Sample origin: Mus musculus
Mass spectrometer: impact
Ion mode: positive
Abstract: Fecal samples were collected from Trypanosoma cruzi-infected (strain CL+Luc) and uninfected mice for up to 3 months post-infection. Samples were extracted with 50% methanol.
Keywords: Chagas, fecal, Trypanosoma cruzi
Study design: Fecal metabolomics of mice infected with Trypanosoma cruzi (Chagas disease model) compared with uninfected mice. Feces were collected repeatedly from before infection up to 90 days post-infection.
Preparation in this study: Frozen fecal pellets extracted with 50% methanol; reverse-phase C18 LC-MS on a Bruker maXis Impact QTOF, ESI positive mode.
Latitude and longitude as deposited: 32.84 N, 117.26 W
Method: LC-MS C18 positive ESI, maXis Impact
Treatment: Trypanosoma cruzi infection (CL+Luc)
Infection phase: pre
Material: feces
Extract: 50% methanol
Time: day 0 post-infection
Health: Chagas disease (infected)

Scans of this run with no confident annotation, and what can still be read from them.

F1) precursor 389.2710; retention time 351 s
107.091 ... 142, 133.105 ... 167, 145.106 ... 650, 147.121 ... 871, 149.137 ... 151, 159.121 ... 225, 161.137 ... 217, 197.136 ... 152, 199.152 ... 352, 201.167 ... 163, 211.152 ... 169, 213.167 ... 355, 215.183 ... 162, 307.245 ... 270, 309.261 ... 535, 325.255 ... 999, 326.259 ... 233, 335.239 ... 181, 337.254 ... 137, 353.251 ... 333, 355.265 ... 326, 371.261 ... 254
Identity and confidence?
Ion formula probably C24H37O4+. This ion alone may not settle the call.

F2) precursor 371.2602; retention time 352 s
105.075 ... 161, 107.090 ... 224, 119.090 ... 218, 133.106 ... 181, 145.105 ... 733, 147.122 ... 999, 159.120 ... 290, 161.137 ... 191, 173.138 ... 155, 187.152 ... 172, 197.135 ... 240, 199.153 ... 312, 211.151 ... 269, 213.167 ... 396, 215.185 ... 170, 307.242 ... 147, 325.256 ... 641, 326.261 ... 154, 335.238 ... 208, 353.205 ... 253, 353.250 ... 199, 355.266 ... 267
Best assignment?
Ion formula probably C24H35O3+. This scan alone may not settle the call. Much of the strong signal is not assigned to this ion.

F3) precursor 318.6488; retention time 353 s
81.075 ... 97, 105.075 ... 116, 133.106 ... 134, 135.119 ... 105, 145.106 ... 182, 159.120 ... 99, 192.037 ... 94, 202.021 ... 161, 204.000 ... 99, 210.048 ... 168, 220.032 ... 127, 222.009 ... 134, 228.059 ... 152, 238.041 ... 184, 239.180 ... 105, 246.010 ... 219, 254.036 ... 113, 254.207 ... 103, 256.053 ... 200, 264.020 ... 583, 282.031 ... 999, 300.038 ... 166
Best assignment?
No annotation.

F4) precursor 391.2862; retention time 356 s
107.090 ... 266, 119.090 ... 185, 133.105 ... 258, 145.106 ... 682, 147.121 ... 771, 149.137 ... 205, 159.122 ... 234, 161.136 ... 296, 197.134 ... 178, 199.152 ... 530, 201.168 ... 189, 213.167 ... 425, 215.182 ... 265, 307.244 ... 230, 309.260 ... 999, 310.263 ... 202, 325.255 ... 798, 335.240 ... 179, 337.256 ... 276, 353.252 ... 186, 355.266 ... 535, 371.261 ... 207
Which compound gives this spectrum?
The ion is C24H39O4+. This scan alone may not settle the call. Much of the strong signal is not assigned to this ion.

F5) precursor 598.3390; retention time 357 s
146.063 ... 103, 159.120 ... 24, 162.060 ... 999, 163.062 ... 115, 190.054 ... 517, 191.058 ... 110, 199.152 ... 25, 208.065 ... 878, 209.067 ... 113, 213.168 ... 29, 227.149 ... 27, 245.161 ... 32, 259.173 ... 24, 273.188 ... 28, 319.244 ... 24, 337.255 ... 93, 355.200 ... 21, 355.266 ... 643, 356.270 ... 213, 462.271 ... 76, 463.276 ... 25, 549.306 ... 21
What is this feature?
Candidate ion formulas, none certain: C31H52NO8S+ (score 0.09, explains 100%).

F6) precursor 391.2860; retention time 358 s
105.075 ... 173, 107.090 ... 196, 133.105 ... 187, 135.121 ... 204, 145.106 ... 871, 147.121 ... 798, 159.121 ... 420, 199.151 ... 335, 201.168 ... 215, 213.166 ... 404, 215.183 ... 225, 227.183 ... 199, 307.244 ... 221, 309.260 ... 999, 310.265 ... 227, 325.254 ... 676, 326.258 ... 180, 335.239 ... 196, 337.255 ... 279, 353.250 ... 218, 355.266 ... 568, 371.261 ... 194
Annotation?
[M+H]+ of C24H38O4; best candidate, uncertain: 12-Ketolithocholic acid, CC(CCC(=O)O)C1CCC2C3CCC4CC(O)CCC4(C)C3CC(=O)C12C. Much of the strong signal is not assigned to this ion.

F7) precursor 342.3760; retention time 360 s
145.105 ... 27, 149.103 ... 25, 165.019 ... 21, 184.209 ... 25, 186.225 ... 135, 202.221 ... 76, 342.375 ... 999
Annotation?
The ion is C22H48NO+. This scan alone may not settle the call.

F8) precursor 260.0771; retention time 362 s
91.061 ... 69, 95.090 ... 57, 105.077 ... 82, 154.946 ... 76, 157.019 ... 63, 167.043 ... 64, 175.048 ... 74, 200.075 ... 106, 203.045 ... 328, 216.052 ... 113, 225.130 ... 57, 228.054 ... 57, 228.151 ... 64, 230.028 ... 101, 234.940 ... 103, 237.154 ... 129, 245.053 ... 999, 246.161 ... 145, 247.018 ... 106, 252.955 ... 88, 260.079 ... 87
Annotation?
C14H14NO2S+; most likely C14H13NO2S as [M+H]+. No structure assigned. This scan alone may not settle the call. Estimated probability 0.82.
Fragment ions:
230.028 C12H8NO2S+ loss of C2H6

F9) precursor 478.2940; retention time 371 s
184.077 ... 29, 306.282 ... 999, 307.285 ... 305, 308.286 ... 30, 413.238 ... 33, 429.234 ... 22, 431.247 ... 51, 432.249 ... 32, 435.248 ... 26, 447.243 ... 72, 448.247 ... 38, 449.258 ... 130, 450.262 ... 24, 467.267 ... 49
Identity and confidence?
C23H45NO7P+; most likely C23H44NO7P as [M+H]+. No structure assigned. Estimated probability 0.79.
Ranked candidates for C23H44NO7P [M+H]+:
GP-NAE 18:2, CCCCCC=CCC=CCCCCCCCC(=O)NCCOP(=O)(O)OCC(O)CO 0.40
CCCCCC=CCC=CCCCCCCCC(=O)C(CN)OP(=O)(O)OCC(O)CO 0.05
none of these 0.55
Fragment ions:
306.282 C20H36NO+

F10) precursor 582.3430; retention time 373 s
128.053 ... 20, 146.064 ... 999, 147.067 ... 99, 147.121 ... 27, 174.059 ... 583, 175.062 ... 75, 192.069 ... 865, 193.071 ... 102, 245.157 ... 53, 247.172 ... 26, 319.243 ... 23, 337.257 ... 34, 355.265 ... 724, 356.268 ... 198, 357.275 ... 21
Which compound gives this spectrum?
The ion is C34H48NO7+. This scan alone may not settle the call. Much of the strong signal is not assigned to this ion.

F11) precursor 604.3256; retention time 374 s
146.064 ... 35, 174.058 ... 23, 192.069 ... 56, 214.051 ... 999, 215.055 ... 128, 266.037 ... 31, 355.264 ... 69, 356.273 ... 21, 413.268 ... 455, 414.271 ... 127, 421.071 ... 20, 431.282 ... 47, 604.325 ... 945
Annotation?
Ion formula probably C34H47NNaO7+. Estimated probability 0.64.
Ranked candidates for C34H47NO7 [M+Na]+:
CC(CCC(=O)O)C1CCC2C3C(O)CC4CC(OC(=O)CC5C(=O)Nc6ccccc65)CCC4(C)C3CC(O)C12C (in silico) 0.23
none of these 0.77

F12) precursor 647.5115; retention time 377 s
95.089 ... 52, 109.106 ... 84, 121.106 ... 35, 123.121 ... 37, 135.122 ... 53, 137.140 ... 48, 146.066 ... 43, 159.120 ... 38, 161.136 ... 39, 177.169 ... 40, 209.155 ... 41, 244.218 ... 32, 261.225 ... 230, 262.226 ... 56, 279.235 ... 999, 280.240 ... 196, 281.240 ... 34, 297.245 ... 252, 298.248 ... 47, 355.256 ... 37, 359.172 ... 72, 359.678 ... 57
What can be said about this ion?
Ion formula probably C36H71O9+. Estimated probability 0.57.
Fragment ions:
209.155 C13H21O2+
261.225 C18H29O+
279.235 C18H31O2+
297.245 C18H33O3+

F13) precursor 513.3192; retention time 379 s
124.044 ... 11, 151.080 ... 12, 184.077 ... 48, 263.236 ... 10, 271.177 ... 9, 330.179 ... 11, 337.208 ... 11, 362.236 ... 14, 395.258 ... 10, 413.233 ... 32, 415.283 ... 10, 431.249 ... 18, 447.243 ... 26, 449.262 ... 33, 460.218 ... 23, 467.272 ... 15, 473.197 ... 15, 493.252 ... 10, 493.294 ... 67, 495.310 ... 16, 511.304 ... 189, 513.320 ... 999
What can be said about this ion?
Candidate ion formulas, none certain: C30H45N2O3S+ (score 0.12, explains 82%).

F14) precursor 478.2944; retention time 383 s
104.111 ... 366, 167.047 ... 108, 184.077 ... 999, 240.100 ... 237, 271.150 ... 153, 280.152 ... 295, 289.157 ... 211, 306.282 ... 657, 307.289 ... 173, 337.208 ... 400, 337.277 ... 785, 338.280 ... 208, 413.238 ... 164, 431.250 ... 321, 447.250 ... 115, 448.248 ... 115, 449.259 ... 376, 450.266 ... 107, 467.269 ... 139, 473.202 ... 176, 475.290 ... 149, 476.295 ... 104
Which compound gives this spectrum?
Ion formula probably C23H45NO7P+. Likely class: Glycerophospholipids. Estimated probability 0.59.
Fragment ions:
167.047 C5H12O4P+
184.077 C12H10NO+
240.100 C8H19NO5P+
271.150 C14H24O3P+
289.157 C14H26O4P+
306.282 C20H36NO+
337.277 C21H37O3+
447.250 C22H40O7P+ loss of CH5N
448.248 C21H39NO7P+ loss of C2H6
450.266 C21H41NO7P+ loss of C2H4

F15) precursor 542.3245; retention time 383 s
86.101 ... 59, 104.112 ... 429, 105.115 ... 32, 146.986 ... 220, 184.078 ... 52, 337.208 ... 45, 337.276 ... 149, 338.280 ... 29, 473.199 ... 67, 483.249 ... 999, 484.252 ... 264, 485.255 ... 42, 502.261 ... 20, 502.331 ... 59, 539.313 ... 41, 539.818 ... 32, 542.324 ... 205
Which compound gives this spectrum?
Tentatively the lipid LPC 18:2 (C26H50NO7P, [M+Na]+). This scan alone may not settle the call. Estimated probability 0.66.
Fragment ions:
146.986 C4H4O4P+
184.078 C12H10NO+
483.249 C23H41NaO7P+ loss of C3H9N

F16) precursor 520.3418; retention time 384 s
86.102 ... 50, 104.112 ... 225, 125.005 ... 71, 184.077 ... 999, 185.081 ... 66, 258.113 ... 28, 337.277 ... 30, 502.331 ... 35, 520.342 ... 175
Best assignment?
C26H51NO7P+; most likely C26H50NO7P as [M+H]+. No structure assigned. Likely class: Glycerophospholipids. Estimated probability 0.98.
Fragment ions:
184.077 C12H10NO+
520.342 precursor

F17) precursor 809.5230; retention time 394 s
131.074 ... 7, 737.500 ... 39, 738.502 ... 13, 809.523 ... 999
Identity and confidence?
Ion formula probably C39H78NaO15+. This ion alone may not settle the call. Estimated probability 0.67.
Fragment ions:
737.500 C36H74NaO13+ loss of C3H4O2
809.523 precursor

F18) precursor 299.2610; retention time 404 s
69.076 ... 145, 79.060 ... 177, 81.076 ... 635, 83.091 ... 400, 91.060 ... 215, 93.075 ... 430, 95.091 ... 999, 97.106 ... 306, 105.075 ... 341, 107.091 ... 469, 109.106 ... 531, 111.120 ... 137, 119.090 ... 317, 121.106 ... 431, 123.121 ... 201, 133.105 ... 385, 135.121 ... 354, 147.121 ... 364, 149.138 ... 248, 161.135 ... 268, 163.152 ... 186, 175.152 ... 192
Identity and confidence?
The ion is C18H35O3+. This scan alone may not settle the call. Much of the strong signal is not assigned to this ion.

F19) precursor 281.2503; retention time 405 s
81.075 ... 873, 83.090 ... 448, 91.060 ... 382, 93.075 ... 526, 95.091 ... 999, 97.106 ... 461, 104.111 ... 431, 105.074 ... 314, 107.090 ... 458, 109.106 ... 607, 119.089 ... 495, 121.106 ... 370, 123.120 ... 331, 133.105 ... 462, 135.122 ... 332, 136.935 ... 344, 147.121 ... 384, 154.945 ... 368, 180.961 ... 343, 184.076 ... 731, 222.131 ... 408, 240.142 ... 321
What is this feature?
Not annotated.

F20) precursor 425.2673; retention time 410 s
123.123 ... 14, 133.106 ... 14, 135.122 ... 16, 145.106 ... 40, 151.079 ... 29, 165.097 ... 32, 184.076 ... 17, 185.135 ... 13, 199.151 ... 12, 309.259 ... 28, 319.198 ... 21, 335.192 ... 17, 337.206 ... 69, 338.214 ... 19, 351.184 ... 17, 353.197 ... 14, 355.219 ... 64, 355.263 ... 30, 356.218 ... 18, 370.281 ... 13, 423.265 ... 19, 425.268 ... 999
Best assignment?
The ion is C25H38NaO4+. This ion alone may not settle the call.

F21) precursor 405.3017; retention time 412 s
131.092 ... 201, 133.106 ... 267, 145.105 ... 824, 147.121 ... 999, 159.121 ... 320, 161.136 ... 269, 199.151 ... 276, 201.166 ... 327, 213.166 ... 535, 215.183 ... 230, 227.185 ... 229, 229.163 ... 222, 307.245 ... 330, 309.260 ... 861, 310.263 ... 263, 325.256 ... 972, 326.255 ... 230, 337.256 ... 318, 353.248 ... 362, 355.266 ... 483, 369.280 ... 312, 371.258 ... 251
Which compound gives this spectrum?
[M+H]+ of C25H40O4; best candidate, uncertain: methyl (3alpha)-3-hydroxy-12-oxocholan-24-oate, COC(=O)CCC(C)C1CCC2C3CCC4CC(O)CCC4(C)C3CC(=O)C12C. Much of the strong signal is not assigned to this ion.

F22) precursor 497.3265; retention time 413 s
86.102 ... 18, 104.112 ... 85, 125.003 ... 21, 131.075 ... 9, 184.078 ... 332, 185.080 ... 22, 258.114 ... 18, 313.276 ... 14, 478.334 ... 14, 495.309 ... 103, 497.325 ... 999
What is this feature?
Ion formula probably C29H46NaO5+. This scan alone may not settle the call.
